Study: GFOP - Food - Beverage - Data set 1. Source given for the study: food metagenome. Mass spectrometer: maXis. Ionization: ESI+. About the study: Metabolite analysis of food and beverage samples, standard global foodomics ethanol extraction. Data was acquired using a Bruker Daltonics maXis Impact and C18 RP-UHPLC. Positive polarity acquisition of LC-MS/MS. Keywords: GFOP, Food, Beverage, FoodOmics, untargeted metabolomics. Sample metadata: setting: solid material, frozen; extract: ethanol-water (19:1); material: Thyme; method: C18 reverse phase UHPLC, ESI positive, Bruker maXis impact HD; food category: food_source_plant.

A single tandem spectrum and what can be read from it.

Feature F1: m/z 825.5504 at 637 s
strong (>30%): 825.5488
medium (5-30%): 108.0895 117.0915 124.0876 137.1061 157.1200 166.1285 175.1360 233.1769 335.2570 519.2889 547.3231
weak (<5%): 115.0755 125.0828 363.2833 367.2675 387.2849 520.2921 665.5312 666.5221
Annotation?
Fragments with one fitting formula: 117.0915 C6H13O2+, 115.0755 C6H11O2+. No confident formula. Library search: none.
